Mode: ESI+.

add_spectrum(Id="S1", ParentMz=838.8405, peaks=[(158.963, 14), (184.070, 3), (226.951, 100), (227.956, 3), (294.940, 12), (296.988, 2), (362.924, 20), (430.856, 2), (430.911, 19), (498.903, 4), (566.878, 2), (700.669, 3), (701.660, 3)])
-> Probably not a sample metabolite as such: salt cluster ion, C12H8O20F6Na11+. Confidence 0.89. RT = 11.9 min

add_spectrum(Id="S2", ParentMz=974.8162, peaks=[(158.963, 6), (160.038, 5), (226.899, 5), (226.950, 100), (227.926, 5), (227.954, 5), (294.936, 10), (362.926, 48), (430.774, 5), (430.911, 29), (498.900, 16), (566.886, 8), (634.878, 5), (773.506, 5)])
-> Probably not a sample metabolite as such: salt cluster ion, C14H14O28Na15+. Confidence 0.65. RT = 11.1 min

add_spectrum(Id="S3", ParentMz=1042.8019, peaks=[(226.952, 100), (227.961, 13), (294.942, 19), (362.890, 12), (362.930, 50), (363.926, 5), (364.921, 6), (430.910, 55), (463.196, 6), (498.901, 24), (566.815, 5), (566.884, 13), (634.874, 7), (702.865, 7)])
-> Probably not a sample metabolite as such: salt cluster ion, C15H13O28F3Na15+. Confidence 0.95. RT = 11.8 min

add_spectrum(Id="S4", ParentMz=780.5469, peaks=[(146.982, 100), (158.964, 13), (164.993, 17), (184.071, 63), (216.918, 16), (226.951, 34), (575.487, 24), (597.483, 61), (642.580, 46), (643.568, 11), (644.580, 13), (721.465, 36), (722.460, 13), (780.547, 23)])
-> Tentative composition C44H79NO8P+. RT = 10.7 min

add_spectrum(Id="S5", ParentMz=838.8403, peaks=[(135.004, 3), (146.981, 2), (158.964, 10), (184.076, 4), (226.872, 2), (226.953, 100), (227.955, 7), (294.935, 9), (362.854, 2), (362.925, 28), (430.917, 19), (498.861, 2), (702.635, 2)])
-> Probably not a sample metabolite as such: salt cluster ion, C12H8O20F6Na11+. Confidence 0.89. RT = 11.4 min

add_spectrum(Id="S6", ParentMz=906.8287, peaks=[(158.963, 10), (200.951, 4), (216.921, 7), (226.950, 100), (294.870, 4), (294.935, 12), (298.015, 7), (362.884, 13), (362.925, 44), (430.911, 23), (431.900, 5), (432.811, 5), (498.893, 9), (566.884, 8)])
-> Probably not a sample metabolite as such: salt cluster ion, C13H13O26Na14+. Confidence 0.90. RT = 10.7 min

add_spectrum(Id="S7", ParentMz=832.5793, peaks=[(146.982, 100, "C2H5NaO4P+"), (158.964, 7), (164.990, 7), (184.070, 45), (226.949, 11), (341.304, 14, "C21H41O3+"), (627.526, 11), (628.525, 8), (649.513, 90), (650.510, 39), (651.525, 9), (773.507, 63, "C43H75NaO8P+ loss of C3H9N"), (774.516, 23), (832.576, 44, "C46H84NNaO8P+ (precursor)")])
-> Tentative composition C46H84NNaO8P+. Class: Glycerophospholipids. Confidence 0.61. RT = 12.1 min

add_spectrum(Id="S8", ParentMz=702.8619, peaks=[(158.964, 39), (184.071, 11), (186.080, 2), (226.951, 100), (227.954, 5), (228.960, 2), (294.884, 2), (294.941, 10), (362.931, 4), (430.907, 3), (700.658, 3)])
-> Probably not a sample metabolite as such: salt cluster ion, C7H14O21P2Na9+. Confidence 0.82. RT = 11.7 min

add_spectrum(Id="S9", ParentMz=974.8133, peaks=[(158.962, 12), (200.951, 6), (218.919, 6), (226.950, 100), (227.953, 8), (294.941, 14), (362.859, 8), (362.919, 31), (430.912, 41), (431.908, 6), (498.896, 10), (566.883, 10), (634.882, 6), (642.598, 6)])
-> Tentative composition C63H108NO6+. A better scan would help confirm this. Some main peaks are unassigned, so the spectrum may be mixed. RT = 10.7 min

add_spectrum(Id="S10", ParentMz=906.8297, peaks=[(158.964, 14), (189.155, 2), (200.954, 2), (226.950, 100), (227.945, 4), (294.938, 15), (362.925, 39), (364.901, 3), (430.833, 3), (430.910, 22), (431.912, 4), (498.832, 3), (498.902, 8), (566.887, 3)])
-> Probably not a sample metabolite as such: salt cluster ion, C13H13O26Na14+. Confidence 0.90. RT = 12.0 min

add_spectrum(Id="S11", ParentMz=832.5861, peaks=[(146.981, 66, "C2H5NaO4P+"), (158.961, 26), (184.071, 42), (200.950, 16), (216.927, 22), (226.952, 100), (270.973, 13), (294.940, 14), (341.293, 11), (649.432, 8), (649.511, 31), (650.509, 23), (651.523, 10), (773.509, 28, "C43H75NaO8P+ loss of C3H9N")])
-> Tentative composition C46H84NNaO8P+. Class: Glycerophospholipids. A better scan would help confirm this. Confidence 0.72. RT = 10.7 min

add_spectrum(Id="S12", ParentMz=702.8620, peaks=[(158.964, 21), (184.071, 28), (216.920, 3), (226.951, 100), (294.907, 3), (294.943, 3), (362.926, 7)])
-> Probably not a sample metabolite as such: salt cluster ion, C7H14O21P2Na9+. A better scan would help confirm this. Confidence 0.70. RT = 10.7 min

add_spectrum(Id="S13", ParentMz=832.5834, peaks=[(146.981, 100), (184.073, 30), (226.950, 39), (270.978, 10), (294.940, 10), (341.309, 12), (342.305, 9), (627.532, 18), (628.537, 10), (649.514, 61), (650.523, 28), (773.503, 28, "C45H74O8P+ loss of C3H9N"), (774.498, 10, "C44H73NO8P+ loss of C4H10"), (774.524, 13)])
-> Tentative composition C48H83NO8P+. Confidence 0.76. RT = 11.7 min

add_spectrum(Id="S14", ParentMz=794.5631, peaks=[(146.981, 100), (184.072, 51), (542.253, 38), (542.481, 23), (543.498, 11, "C33H67O5+"), (589.510, 28), (611.504, 56), (612.504, 28), (666.480, 27, "C38H69NO6P+ loss of C7H12O2"), (667.487, 21), (725.566, 20), (735.492, 37, "C42H72O8P+ loss of C3H9N"), (736.490, 14, "C41H71NO8P+ loss of C4H10"), (794.562, 36, "C45H81NO8P+ (precursor)")])
-> Tentative composition C45H81NO8P+. Confidence 0.76. RT = 12.2 min

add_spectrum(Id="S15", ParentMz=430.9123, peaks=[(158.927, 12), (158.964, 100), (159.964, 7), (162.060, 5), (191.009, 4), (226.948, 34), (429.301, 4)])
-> Likely inorganic or metal-containing ion. Confidence 0.80. RT = 11.1 min

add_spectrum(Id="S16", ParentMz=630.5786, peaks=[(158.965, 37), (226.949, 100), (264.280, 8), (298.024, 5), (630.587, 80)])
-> Likely inorganic or metal-containing ion. Confidence 0.80. RT = 11.1 min

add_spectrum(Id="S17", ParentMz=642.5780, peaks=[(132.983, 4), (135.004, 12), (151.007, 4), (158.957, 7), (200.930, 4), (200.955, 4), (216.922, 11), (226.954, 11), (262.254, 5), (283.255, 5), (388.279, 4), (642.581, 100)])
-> Tentative composition C42H76NO3+. A better scan would help confirm this. RT = 10.7 min

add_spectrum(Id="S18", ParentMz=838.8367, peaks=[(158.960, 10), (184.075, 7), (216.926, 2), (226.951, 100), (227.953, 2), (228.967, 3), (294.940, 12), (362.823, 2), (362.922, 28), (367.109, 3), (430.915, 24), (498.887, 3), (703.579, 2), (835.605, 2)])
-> Probably not a sample metabolite as such: salt cluster ion, C12H8O20F6Na11+. Confidence 0.89. RT = 10.9 min

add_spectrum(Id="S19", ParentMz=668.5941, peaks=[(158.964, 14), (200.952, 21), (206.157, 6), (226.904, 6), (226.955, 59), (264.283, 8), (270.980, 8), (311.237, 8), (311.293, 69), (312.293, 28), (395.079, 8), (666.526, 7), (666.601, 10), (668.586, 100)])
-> Likely inorganic or metal-containing ion. Confidence 0.80. RT = 10.7 min

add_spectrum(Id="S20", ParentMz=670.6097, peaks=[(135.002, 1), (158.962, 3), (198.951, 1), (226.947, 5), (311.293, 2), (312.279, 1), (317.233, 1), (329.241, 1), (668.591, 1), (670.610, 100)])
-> Likely inorganic or metal-containing ion. A better scan would help confirm this. Confidence 0.68. RT = 11.5 min

add_spectrum(Id="S21", ParentMz=806.5715, peaks=[(146.983, 61, "C4H4O4P+"), (158.966, 18), (184.073, 100), (226.948, 52), (362.913, 17), (601.525, 15), (623.450, 15), (623.505, 40), (624.500, 10), (670.614, 39, "C44H80NO3+ loss of C2HO5P"), (671.623, 18), (747.453, 13), (747.493, 30, "C43H72O8P+ loss of C3H9N"), (806.568, 25, "C46H81NO8P+ (precursor)")])
-> Probably PC 38:6, C46H80NO8P, as [M+H]+. Confidence 0.76. RT = 11.4 min

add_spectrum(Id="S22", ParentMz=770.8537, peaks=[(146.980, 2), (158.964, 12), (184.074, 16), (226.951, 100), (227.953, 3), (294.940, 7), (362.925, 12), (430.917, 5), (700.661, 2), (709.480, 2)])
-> Probably not a sample metabolite as such: salt cluster ion, C11H7O18F6Na10+. Confidence 0.90. RT = 11.8 min

add_spectrum(Id="S23", ParentMz=421.2287, peaks=[(141.094, 8), (146.982, 32, "C2H5NaO4P+"), (203.044, 18), (217.080, 8), (221.055, 61), (241.168, 5), (241.189, 5), (321.050, 6), (321.139, 100), (322.149, 16), (421.229, 92, "C18H39NaO7P+ (precursor)")])
-> Likely formula C18H39O7P ([M+Na]+, ion C18H39NaO7P+). Class: Organic phosphoric acids and derivatives. Confidence 0.97. RT = 11.8 min.
Candidates for C18H39O7P [M+Na]+, with the chance of each: Tri(butoxyethyl)phosphate, CCCCOCCOP(=O)(OCCOCCCC)OCCOCCCC, p=0.17; not listed, p=0.83

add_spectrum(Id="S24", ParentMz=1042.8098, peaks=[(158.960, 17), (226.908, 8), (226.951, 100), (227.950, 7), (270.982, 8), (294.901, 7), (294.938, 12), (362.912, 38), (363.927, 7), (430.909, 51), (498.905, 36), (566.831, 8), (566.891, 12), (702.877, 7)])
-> Tentative composition C64H109NNaO8+. Another ion of the same compound would help confirm this. Some main peaks are unassigned, so the spectrum may be mixed. RT = 11.2 min

add_spectrum(Id="S25", ParentMz=832.5884, peaks=[(146.983, 100), (158.967, 23), (184.073, 37), (226.952, 48), (341.308, 10), (489.248, 12), (627.521, 19), (628.535, 14), (649.510, 74), (650.529, 35), (773.477, 17), (773.535, 22), (774.511, 18, "C42H74NNaO8P+ loss of C4H10"), (832.581, 35, "C46H84NNaO8P+ (precursor)")])
-> Tentative composition C46H84NNaO8P+. A better scan would help confirm this. Confidence 0.65. RT = 11.2 min

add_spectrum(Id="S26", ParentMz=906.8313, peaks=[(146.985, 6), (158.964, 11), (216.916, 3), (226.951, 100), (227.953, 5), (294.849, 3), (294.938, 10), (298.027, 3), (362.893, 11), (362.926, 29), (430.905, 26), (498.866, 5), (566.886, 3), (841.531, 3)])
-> Probably not a sample metabolite as such: salt cluster ion, C13H13O26Na14+. A better scan would help confirm this. Confidence 0.84. RT = 11.4 min

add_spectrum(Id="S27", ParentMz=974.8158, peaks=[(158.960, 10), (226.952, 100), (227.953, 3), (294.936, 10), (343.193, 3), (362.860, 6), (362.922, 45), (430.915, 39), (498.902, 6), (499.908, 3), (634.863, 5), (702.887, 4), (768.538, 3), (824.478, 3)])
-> Probably not a sample metabolite as such: salt cluster ion, C14H14O28Na15+. Confidence 0.65. RT = 11.7 min

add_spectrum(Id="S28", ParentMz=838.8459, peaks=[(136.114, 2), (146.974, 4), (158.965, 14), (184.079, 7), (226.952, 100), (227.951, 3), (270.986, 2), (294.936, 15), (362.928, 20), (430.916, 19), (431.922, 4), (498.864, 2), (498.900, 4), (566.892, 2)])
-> Probably not a sample metabolite as such: salt cluster ion, C12H8O20F6Na11+. Confidence 0.89. RT = 10.9 min

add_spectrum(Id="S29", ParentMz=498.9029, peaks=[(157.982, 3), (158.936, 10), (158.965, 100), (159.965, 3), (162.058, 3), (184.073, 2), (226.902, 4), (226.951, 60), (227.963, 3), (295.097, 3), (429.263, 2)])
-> Likely inorganic or metal-containing ion. Confidence 0.80. RT = 11.2 min

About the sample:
Source given for the study: animalia
MS platform: maXis
Preparation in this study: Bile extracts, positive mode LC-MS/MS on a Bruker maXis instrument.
Material: bile
Method: positive mode LC-MS/MS, maXis
Study: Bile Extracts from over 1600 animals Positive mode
